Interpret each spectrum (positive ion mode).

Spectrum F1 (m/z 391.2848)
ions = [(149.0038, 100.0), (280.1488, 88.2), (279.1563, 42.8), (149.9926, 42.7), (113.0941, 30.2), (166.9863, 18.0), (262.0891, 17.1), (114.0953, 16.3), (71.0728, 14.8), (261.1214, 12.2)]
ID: Ion formula probably C24H39O4+. A better scan would help confirm this. Some main peaks are unassigned, so the spectrum may be mixed. tR 716 s.

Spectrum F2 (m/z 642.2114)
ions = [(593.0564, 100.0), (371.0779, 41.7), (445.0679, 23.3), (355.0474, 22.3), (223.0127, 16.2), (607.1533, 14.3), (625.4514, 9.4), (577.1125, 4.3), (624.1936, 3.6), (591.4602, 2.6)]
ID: Reads as siloxane background ion. A better scan would help confirm this. tR 782 s.

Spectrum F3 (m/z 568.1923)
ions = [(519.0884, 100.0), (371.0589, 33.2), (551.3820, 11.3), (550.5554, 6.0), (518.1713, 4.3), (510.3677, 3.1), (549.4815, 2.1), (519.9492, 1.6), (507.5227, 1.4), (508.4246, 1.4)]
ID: Reads as siloxane background ion. A better scan would help confirm this. tR 666 s.

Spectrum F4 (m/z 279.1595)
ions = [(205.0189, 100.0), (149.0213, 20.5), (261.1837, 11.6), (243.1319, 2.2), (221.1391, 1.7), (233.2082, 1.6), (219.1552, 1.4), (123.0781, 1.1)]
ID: Ion formula probably C16H23O4+. Some main peaks are unassigned, so the spectrum may be mixed. tR 640 s.

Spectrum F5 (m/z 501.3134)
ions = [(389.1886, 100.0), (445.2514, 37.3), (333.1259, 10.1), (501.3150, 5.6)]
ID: Likely formula C30H45O4P ([M+H]+, ion C30H46O4P+). tR 678 s.
Ranked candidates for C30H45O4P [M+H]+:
CC1c2cc(C(C)(C)C)cc(C(C)(C)C)c2OP(=O)(O)Oc2c1cc(C(C)(C)C)cc2C(C)(C)C: 0.22
Cc1c(C(C)(C)C)cc(C(C)(C)C)c2c1-c1c(C)c(C(C)(C)C)cc(C(C)(C)C)c1OP(=O)(O)O2: 0.06
CC(C)(C)c1cc2c(c(C(C)(C)C)c1)OP(=O)(O)Oc1c(cc(C(C)(C)C)cc1C(C)(C)C)CC2: 0.04
other: 0.68
Peaks:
333.1259 C18H22O4P+
389.1886 C22H30O4P+
445.2514 C26H38O4P+ (loss of C4H8)
501.3150 C30H46O4P+ (precursor)

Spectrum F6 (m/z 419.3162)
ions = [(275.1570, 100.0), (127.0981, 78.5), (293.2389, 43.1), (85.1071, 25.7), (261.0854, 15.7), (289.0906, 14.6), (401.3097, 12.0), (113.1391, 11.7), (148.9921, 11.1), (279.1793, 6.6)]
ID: Ion formula C26H43O4+; adduct and structure open. A better scan would help confirm this. Some main peaks are unassigned, so the spectrum may be mixed. tR 788 s.

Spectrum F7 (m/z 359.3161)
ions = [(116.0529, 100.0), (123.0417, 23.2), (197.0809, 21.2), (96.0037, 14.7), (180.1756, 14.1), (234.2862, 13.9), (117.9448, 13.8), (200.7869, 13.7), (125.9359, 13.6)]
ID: Ion formula C21H43O4+; adduct and structure open. A better scan would help confirm this. tR 701 s.

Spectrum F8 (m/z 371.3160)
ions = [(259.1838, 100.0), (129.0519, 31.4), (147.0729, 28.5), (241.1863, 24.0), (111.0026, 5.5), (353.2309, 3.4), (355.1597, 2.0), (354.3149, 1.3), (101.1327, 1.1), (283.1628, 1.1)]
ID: Ion formula C22H43O4+; adduct and structure open. A better scan would help confirm this. Some main peaks are unassigned, so the spectrum may be mixed. tR 712 s.

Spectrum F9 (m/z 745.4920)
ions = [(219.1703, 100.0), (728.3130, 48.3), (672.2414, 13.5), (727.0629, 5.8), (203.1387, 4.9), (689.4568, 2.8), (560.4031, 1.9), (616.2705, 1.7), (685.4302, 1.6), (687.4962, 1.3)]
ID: Ion formula probably C44H65N4O6+. Another ion of the same compound would help confirm this. tR 664 s.
Peaks:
203.1387 C9H19N2O3+
219.1703 C10H23N2O3+

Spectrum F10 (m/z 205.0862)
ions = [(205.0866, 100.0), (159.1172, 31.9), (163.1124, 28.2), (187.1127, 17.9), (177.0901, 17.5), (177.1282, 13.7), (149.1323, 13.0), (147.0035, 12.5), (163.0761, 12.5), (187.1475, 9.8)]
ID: Ion formula probably C12H13O3+. A better scan would help confirm this. tR 739 s.

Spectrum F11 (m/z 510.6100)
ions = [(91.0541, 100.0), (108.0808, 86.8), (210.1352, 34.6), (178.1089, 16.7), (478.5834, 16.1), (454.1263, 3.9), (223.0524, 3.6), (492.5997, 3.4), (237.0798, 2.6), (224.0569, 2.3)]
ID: Mass differences fit CH4O to 478.5834. Small ions: 108.0808 C7H10N+, 91.0541 C7H7+. No formula scored well. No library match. tR 725 s.

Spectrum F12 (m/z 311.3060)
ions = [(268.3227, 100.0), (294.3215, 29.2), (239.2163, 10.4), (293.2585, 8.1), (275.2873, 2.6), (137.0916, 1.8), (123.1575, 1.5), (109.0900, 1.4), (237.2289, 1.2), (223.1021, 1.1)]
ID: Ion formula C19H39N2O+; adduct and structure open. A better scan would help confirm this. Some main peaks are unassigned, so the spectrum may be mixed. tR 718 s.

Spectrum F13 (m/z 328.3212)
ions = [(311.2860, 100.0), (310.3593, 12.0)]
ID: Ion formula C20H42NO2+; adduct and structure open. A better scan would help confirm this. Some main peaks are unassigned, so the spectrum may be mixed. tR 642 s.

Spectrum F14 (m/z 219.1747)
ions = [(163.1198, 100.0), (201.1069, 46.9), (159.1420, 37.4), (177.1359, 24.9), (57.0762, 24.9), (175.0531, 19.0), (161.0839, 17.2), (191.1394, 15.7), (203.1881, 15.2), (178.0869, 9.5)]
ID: Ion formula probably C15H23O+. A better scan would help confirm this. tR 750 s.

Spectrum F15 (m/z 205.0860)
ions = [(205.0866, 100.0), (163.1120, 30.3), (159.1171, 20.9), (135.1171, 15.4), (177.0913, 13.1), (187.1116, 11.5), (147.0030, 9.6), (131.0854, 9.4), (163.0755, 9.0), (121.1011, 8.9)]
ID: Ion formula probably C12H13O3+. A better scan would help confirm this. tR 689 s.

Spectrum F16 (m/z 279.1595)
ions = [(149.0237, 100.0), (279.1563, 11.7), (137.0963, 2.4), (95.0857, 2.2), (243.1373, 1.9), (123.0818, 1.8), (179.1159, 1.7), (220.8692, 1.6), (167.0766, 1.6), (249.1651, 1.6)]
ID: Tentatively Dibutyl phthalate, CCCCOC(=O)c1ccccc1C(=O)OCCCC or a related isomer (C16H22O4, [M+H]+). Likely class: Benzene and substituted derivatives. tR 756 s.
Ranked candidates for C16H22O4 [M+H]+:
Dibutyl phthalate, CCCCOC(=O)c1ccccc1C(=O)OCCCC: 0.51
Diisobutyl phthalate, CC(C)COC(=O)c1ccccc1C(=O)OCC(C)C: 0.07
MEHP, CCCCC(CC)COC(=O)c1ccccc1C(=O)O: 0.05
other: 0.37
Peaks:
149.0237 C8H5O3+
279.1563 C16H23O4+ (precursor)

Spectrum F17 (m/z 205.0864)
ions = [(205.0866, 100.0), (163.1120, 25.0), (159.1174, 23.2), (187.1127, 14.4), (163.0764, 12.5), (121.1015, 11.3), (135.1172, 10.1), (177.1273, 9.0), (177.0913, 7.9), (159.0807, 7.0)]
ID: Ion formula probably C12H13O3+. A better scan would help confirm this. tR 762 s.

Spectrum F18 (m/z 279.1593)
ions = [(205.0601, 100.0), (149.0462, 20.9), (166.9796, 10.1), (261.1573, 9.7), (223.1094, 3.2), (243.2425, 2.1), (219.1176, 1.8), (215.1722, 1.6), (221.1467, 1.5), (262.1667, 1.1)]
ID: Ion formula C16H23O4+; adduct and structure open. A better scan would help confirm this. Some main peaks are unassigned, so the spectrum may be mixed. tR 727 s.

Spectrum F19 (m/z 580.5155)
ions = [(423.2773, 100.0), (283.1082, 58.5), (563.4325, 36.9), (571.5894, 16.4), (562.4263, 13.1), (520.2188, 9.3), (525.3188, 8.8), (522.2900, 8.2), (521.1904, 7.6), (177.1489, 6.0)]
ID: Ion formula probably C32H70NO7+. A better scan would help confirm this. Some main peaks are unassigned, so the spectrum may be mixed. tR 800 s.

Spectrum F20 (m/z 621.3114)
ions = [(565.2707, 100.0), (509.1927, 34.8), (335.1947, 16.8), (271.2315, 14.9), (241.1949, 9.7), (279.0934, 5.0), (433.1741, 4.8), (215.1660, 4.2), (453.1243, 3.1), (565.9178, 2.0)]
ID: Ion formula C33H51O7P2+; adduct and structure open. A better scan would help confirm this. Some main peaks are unassigned, so the spectrum may be mixed. tR 729 s.

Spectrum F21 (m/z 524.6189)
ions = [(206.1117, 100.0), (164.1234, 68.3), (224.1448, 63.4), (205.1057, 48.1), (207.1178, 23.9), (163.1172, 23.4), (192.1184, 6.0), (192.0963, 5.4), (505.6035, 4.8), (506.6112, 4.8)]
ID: Reads as inorganic or metal-containing ion. A better scan would help confirm this. tR 708 s.

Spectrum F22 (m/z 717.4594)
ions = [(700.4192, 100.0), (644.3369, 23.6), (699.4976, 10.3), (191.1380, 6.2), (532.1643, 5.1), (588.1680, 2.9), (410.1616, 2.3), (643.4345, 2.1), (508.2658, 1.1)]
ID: Ion formula probably C42H61N4O6+. A better scan would help confirm this. tR 631 s.

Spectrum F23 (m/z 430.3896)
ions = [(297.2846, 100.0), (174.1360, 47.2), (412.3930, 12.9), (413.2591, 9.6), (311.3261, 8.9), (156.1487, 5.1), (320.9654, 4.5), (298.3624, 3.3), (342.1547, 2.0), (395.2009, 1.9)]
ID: Ion formula probably C25H52NO4+. tR 745 s.

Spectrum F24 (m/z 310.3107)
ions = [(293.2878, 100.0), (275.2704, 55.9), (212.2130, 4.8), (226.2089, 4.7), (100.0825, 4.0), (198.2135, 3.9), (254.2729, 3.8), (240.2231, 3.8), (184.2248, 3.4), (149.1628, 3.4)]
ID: Ion formula probably C20H40NO+. tR 684 s.

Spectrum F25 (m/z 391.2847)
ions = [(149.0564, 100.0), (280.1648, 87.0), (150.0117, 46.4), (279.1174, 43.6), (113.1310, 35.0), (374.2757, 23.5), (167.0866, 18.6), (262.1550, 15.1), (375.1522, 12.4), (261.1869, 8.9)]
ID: Ion formula probably C24H39O4+. Some main peaks are unassigned, so the spectrum may be mixed. tR 778 s.

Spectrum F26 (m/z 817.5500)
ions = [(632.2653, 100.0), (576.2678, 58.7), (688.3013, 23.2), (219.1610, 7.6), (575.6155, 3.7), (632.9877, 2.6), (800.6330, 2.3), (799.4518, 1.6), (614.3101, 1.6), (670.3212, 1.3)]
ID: Ion formula probably C48H73N4O7+. A better scan would help confirm this. Some main peaks are unassigned, so the spectrum may be mixed. tR 721 s.

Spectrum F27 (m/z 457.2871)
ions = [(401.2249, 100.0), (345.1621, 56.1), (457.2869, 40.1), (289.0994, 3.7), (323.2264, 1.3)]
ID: Likely formula C28H41O3P ([M+H]+, ion C28H42O3P+). tR 740 s.
Ranked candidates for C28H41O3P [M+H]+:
CC(C)(C)c1cc(C(C)(C)C)c2op(O)oc3c(C(C)(C)C)cc(C(C)(C)C)cc3c2c1: 0.27
other: 0.73
Peaks:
345.1621 C20H26O3P+
401.2249 C24H34O3P+ (loss of C4H8)
457.2869 C28H42O3P+ (precursor)

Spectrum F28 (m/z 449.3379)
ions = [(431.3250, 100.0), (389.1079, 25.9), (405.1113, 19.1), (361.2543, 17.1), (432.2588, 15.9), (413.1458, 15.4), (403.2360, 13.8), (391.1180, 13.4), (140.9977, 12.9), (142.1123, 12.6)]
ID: Ion formula probably C26H45N2O4+. tR 709 s.

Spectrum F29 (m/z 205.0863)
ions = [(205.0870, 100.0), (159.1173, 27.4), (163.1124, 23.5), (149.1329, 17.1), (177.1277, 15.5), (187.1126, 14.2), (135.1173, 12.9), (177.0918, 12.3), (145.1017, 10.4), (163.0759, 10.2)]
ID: Ion formula probably C12H13O3+. A better scan would help confirm this. tR 652 s.

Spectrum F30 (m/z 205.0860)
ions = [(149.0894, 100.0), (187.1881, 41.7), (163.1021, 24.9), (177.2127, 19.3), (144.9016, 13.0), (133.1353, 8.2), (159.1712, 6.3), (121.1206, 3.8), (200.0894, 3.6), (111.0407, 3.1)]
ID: Ion formula probably C12H13O3+. A better scan would help confirm this. Some main peaks are unassigned, so the spectrum may be mixed. tR 794 s.

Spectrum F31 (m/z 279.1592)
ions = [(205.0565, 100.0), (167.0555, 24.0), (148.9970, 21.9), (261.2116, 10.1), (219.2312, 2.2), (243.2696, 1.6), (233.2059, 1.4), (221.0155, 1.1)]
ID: Ion formula C16H23O4+; adduct and structure open. A better scan would help confirm this. Some main peaks are unassigned, so the spectrum may be mixed. tR 687 s.

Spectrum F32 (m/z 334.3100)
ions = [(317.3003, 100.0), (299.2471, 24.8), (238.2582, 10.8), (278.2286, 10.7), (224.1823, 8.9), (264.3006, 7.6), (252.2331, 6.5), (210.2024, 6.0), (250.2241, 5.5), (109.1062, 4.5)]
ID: Ion formula probably C22H40NO+. A better scan would help confirm this. Some main peaks are unassigned, so the spectrum may be mixed. tR 632 s.

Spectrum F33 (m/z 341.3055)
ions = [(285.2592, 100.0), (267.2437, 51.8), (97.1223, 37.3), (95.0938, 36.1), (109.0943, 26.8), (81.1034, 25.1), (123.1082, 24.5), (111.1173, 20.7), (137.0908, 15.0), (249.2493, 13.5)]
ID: Ion formula probably C21H41O3+. tR 699 s.

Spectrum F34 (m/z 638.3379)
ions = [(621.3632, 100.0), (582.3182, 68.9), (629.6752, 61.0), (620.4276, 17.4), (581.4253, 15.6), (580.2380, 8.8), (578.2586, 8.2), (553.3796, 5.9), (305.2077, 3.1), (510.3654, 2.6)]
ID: Ion formula probably C33H54NO7P2+. Another ion of the same compound would help confirm this. Some main peaks are unassigned, so the spectrum may be mixed. tR 724 s.

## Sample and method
Instrument: LTQ Velos ETD
Study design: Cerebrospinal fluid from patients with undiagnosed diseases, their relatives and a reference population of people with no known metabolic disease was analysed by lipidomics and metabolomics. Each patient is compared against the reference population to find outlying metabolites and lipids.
Run type: pooled QC
Method: LC-MS/MS lipidomics, positive mode
Study: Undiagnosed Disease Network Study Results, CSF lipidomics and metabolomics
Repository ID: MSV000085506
